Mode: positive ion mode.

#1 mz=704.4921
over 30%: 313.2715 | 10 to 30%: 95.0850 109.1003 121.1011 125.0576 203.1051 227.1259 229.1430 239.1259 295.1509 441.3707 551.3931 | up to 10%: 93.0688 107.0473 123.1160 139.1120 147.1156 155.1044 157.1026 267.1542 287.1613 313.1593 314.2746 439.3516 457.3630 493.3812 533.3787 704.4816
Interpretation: Likely formula C37H66O11 ([M+NH4]+, ion C37H70NO11+). This scan alone may not settle the call. Retention time: 12.1 min.
Annotated peaks: 93.0688 C7H9+; 95.0850 C7H11+; 107.0473 C7H7O+; 109.1003 C8H13+; 123.1160 C9H15+; 125.0576 C7H9O2+; 139.1120 C9H15O+; 147.1156 C11H15+; 157.1026 C12H13+; 203.1051 C13H15O2+; 227.1259 C12H19O4+; 229.1430 C12H21O4+; 239.1259 C13H19O4+; 287.1613 C18H23O3+; 313.1593 C23H21O+; 313.2715 C19H37O3+

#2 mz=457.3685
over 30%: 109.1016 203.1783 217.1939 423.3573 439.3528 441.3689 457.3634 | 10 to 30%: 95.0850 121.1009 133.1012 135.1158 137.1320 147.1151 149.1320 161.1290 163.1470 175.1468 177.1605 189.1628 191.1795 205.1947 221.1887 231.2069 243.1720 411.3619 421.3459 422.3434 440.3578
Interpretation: Composition C30H49O3+; not identified further. Retention time: 12.1 min.
Annotated peaks: 95.0850 C7H11+; 109.1016 C8H13+; 135.1158 C10H15+; 137.1320 C10H17+; 147.1151 C11H15+; 149.1320 C11H17+; 163.1470 C12H19+; 175.1468 C13H19+; 189.1628 C14H21+; 191.1795 C14H23+; 203.1783 C15H23+; 205.1947 C15H25+; 217.1939 C16H25+; 221.1887 C15H25O+; 243.1720 C17H23O+; 411.3619 C29H47O+; 421.3459 C30H45O+; 439.3528 C30H47O2+; 457.3634 C30H49O3+ (precursor)

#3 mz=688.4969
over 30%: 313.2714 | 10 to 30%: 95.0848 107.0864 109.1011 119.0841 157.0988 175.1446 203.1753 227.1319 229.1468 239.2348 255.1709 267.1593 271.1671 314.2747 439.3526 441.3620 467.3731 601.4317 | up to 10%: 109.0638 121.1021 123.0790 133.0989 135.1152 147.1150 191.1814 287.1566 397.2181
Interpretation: By mass alone: 107.0864 C8H11+. Retention time: 12.1 min.

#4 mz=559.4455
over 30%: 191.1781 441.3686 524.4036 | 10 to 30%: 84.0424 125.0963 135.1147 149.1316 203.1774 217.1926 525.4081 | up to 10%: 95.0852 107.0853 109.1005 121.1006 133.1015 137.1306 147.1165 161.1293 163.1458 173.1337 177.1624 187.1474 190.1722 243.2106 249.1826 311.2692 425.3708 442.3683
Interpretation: Likely formula C34H55NO4 ([M+NH4]+, ion C34H59N2O4+). Retention time: 12.1 min.
Annotated peaks: 84.0424 C4H6NO+; 95.0852 C7H11+; 107.0853 C8H11+; 109.1005 C8H13+; 125.0963 C8H13O+; 135.1147 C10H15+; 137.1306 C10H17+; 147.1165 C11H15+; 149.1316 C11H17+; 161.1293 C7H17N2O2+; 173.1337 C13H17+; 177.1624 C13H21+; 187.1474 C14H19+; 191.1781 C14H23+; 243.2106 C18H27+; 425.3708 C25H49N2O3+; 442.3683 C29H48NO2+; 524.4036 C34H54NO3+

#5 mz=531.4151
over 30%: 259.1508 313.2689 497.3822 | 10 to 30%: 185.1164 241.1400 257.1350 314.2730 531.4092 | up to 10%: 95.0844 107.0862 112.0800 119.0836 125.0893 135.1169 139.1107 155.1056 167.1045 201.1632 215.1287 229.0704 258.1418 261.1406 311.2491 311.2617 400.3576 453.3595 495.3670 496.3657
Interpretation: Tentative composition C32H55N2O4+. Another ion of the same compound would help confirm this. Much of the strong signal is not assigned to this ion. Retention time: 12.2 min.

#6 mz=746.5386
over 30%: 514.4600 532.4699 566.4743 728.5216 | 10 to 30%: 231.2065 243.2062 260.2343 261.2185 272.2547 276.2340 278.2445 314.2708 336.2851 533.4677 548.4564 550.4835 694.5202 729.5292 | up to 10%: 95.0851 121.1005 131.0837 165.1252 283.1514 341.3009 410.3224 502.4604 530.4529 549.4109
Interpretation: Likely formula C40H75NO11 ([M+H]+, ion C40H76NO11+). Retention time: 12.3 min.
Annotated peaks: 95.0851 C7H11+; 131.0837 C10H11+; 165.1252 C11H17O+; 261.2185 C18H29O+; 272.2547 C16H34NO2+; 276.2340 C18H30NO+; 278.2445 C18H32NO+; 283.1514 C15H23O5+; 314.2708 C18H36NO3+; 336.2851 C21H38NO2+; 341.3009 C21H41O3+; 410.3224 C24H44NO4+; 502.4604 C33H60NO2+; 532.4699 C34H62NO3+; 533.4677 C38H61O+; 550.4835 C34H64NO4+; 566.4743 C34H64NO5+; 728.5216 C40H74NO10+

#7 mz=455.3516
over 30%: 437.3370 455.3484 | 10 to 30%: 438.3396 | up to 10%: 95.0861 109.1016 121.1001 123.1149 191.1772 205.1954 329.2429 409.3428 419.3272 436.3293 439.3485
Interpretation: Likely formula C30H46O3 ([M+H]+, ion C30H47O3+). Retention time: 12.4 min.
Annotated peaks: 419.3272 C30H43O+; 437.3370 C30H45O2+; 455.3484 C30H47O3+ (precursor)

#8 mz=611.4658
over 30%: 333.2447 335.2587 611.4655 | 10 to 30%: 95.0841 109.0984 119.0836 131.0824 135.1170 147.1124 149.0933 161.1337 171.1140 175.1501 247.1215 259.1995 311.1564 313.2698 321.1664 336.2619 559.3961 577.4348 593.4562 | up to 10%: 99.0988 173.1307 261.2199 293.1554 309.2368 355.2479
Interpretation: Tentative composition C39H63O5+. Retention time: 12.4 min.
Annotated peaks: 95.0841 C7H11+; 119.0836 C9H11+; 135.1170 C10H15+; 161.1337 C12H17+; 173.1307 C13H17+; 261.2199 C18H29O+; 293.1554 C20H21O2+; 313.2698 C19H37O3+; 333.2447 C21H33O3+; 335.2587 C21H35O3+; 355.2479 C20H35O5+; 593.4562 C39H61O4+; 611.4655 C39H63O5+ (precursor)

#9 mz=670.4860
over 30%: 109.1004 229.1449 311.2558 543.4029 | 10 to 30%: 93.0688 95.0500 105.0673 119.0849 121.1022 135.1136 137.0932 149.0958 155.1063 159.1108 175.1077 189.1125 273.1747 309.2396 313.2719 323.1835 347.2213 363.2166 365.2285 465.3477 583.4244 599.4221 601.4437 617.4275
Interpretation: Tentative composition C37H68NO9+. This scan alone may not settle the call. Retention time: 12.5 min.
Annotated peaks: 93.0688 C7H9+; 95.0500 C6H7O+; 109.1004 C8H13+; 119.0849 C9H11+; 149.0958 C10H13O+; 155.1063 C9H15O2+; 189.1125 C9H17O4+; 229.1449 C12H21O4+; 309.2396 C19H33O3+; 311.2558 C19H35O3+; 313.2719 C19H37O3+; 323.1835 C18H27O5+; 347.2213 C21H31O4+; 363.2166 C21H31O5+; 543.4029 C34H55O5+; 583.4244 C33H59O8+

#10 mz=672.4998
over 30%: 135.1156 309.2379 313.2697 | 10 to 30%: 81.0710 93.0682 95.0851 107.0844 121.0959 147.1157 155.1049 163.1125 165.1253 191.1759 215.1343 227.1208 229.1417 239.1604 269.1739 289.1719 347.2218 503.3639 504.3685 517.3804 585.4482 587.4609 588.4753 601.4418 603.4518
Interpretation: By mass alone: 81.0710 C6H9+. Retention time: 12.5 min.

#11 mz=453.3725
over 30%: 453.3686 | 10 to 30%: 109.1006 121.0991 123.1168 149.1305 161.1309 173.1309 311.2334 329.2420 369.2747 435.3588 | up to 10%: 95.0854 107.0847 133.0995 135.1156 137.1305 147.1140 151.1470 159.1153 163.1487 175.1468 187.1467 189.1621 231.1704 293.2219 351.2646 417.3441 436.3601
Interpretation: Tentative composition C31H49O2+. This scan alone may not settle the call. Retention time: 12.5 min.
Annotated peaks: 95.0854 C7H11+; 107.0847 C8H11+; 109.1006 C8H13+; 123.1168 C9H15+; 135.1156 C10H15+; 137.1305 C10H17+; 149.1305 C11H17+; 151.1470 C11H19+; 159.1153 C12H15+; 161.1309 C12H17+; 163.1487 C12H19+; 173.1309 C13H17+; 175.1468 C13H19+; 187.1467 C14H19+; 189.1621 C14H21+; 311.2334 C22H31O+; 351.2646 C25H35O+; 369.2747 C25H37O2+; 435.3588 C31H47O+; 453.3686 C31H49O2+ (precursor)

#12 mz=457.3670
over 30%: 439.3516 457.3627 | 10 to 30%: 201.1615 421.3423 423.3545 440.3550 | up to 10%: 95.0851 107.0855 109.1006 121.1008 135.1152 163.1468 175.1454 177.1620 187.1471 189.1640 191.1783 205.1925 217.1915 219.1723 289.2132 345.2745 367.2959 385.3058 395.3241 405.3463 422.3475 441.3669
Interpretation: Likely formula C30H48O3 ([M+H]+, ion C30H49O3+). Retention time: 12.6 min.
Annotated peaks: 109.1006 C8H13+; 177.1620 C13H21+; 191.1783 C14H23+; 201.1615 C15H21+; 219.1723 C15H23O+; 289.2132 C19H29O2+; 345.2745 C23H37O2+; 385.3058 C26H41O2+; 421.3423 C30H45O+; 439.3516 C30H47O2+; 457.3627 C30H49O3+ (precursor)
Candidates for C30H48O3 [M+H]+, with the chance of each: Bryonolic acid, CC1(C(=O)O)CCC2(C)CCC3(C)C4=C(CCC3(C)C2C1)C1(C)CCC(O)C(C)(C)C1CC4: 22%; Beta-Peltoboykinolic Acid, CC1(C)CCC2(C)CCC3(C(=O)O)C(=CCC4C5(C)CCC(O)C(C)(C)C5CCC43C)C2C1: 11%; Polpunonic acid, CC1C(=O)CCC2C1(C)CCC1C2(C)CCC2(C)C3CC(C)(C(=O)O)CCC3(C)CCC12C: 7%; Katonic acid, CC1(C(=O)O)CCC2(C)CCC3(C)C(=CCC4C5(C)CCC(O)C(C)(C)C5CCC43C)C2C1: 5%; something else: 55%

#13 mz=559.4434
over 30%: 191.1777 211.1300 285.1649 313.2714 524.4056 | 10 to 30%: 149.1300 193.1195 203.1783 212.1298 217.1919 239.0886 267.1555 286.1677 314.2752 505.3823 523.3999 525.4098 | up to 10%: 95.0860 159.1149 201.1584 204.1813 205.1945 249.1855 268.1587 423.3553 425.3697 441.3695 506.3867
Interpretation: Likely formula C34H55NO4 ([M+NH4]+, ion C34H59N2O4+). This scan alone may not settle the call. Retention time: 12.6 min.
Annotated peaks: 95.0860 C7H11+; 149.1300 C6H17N2O2+; 159.1149 C12H15+; 191.1777 C14H23+; 193.1195 C7H17N2O4+; 201.1584 C10H21N2O2+; 203.1783 C15H23+; 205.1945 C15H25+; 211.1300 C12H19O3+; 217.1919 C11H25N2O2+; 249.1855 C16H25O2+; 267.1555 C15H23O4+; 285.1649 C22H21+; 313.2714 C19H37O3+; 423.3553 C25H47N2O3+; 425.3697 C25H49N2O3+; 524.4056 C34H54NO3+

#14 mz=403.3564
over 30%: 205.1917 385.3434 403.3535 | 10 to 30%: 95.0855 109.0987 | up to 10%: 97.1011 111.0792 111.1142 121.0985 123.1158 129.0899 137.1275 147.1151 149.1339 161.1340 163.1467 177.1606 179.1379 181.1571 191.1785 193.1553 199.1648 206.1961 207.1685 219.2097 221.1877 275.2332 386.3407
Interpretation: Likely formula C27H46O2 ([M+H]+, ion C27H47O2+). Retention time: 12.7 min.
Annotated peaks: 95.0855 C7H11+; 97.1011 C7H13+; 111.0792 C7H11O+; 123.1158 C9H15+; 129.0899 C7H13O2+; 147.1151 C11H15+; 149.1339 C11H17+; 161.1340 C12H17+; 163.1467 C12H19+; 181.1571 C12H21O+; 191.1785 C14H23+; 219.2097 C16H27+; 221.1877 C15H25O+; 275.2332 C19H31O+; 385.3434 C27H45O+; 403.3535 C27H47O2+ (precursor)

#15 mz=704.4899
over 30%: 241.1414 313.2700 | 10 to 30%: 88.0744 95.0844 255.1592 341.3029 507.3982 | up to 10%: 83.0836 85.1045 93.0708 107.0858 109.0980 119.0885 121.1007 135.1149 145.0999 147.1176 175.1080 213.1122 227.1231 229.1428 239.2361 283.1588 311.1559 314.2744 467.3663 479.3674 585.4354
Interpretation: Tentative composition C37H70NO11+. This scan alone may not settle the call. Retention time: 12.7 min.
Annotated peaks: 83.0836 C6H11+; 93.0708 C7H9+; 95.0844 C7H11+; 107.0858 C8H11+; 135.1149 C10H15+; 145.0999 C11H13+; 147.1176 C11H15+; 213.1122 C11H17O4+; 229.1428 C12H21O4+; 239.2361 C16H31O+; 241.1414 C13H21O4+; 255.1592 C14H23O4+; 313.2700 C19H37O3+; 341.3029 C21H41O3+; 479.3674 C29H51O5+; 507.3982 C31H55O5+; 585.4354 C33H61O8+

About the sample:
Organism or sample type: Euphorbia cyparissias
Acquired on: Maxis II q-TOF
Preparation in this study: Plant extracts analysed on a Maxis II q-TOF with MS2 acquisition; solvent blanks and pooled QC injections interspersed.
Title: Various plant parts
